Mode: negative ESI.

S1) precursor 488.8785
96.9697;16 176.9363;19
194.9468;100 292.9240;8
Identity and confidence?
Reads as inorganic or metal-containing ion.

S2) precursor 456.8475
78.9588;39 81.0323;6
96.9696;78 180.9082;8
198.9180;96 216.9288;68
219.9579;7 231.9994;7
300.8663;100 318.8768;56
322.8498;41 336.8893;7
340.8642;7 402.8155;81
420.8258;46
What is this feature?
Reads as inorganic or metal-containing ion.

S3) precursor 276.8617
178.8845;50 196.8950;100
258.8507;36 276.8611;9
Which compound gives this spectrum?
Reads as inorganic or metal-containing ion.

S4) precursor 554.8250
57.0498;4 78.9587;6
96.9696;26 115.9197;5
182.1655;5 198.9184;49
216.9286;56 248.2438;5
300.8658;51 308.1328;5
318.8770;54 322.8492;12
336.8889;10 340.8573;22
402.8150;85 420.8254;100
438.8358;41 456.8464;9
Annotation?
Reads as inorganic or metal-containing ion.

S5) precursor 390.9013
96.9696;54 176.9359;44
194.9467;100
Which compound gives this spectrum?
Reads as inorganic or metal-containing ion.

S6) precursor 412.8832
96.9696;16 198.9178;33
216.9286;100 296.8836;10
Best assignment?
Reads as inorganic or metal-containing ion.

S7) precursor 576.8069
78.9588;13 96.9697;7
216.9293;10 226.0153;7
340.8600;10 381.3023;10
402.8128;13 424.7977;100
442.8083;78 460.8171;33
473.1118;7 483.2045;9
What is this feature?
Reads as inorganic or metal-containing ion.

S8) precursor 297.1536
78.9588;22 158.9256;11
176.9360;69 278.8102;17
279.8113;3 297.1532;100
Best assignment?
Reads as inorganic or metal-containing ion.

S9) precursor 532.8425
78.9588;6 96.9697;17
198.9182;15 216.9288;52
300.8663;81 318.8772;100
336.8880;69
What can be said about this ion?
Reads as inorganic or metal-containing ion.

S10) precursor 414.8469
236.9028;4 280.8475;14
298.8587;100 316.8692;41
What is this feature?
Reads as inorganic or metal-containing ion.

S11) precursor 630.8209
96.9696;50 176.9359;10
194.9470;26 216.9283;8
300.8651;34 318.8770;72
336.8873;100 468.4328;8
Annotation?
Reads as inorganic or metal-containing ion.

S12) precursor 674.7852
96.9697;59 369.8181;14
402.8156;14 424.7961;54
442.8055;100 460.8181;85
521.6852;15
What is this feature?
Reads as inorganic or metal-containing ion.

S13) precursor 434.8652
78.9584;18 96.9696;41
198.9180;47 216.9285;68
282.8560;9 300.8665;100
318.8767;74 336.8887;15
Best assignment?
Reads as inorganic or metal-containing ion.

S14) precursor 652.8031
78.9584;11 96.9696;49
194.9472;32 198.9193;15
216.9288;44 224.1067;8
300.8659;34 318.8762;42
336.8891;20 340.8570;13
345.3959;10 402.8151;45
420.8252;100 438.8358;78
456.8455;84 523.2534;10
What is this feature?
Reads as inorganic or metal-containing ion.

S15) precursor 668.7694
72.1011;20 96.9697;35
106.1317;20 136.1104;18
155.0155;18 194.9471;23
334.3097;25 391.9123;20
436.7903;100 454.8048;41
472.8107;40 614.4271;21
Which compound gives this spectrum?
Reads as inorganic or metal-containing ion.

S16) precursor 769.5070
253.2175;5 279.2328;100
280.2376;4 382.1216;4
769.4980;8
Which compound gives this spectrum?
C42H74O10P-; most likely C42H75O10P as [M-H]-. No structure assigned. Likely class: Glycerophospholipids. This scan alone may not settle the call.
Peaks:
- 253.2175: C16H29O2-
- 279.2328: C18H31O2-
- 769.4980: C42H74O10P- precursor

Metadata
Sample origin: Homo sapiens
Mass spectrometer: Thermo Q Exactive Orbitrap
Study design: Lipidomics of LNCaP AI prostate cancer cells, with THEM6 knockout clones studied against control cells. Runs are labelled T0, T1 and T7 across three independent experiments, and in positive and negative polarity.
Material: LNCaP AI cells
Method: negative polarity, reversed-phase C18
Strain: LNCaP AI
Extract: butanol-methanol (1:1)
This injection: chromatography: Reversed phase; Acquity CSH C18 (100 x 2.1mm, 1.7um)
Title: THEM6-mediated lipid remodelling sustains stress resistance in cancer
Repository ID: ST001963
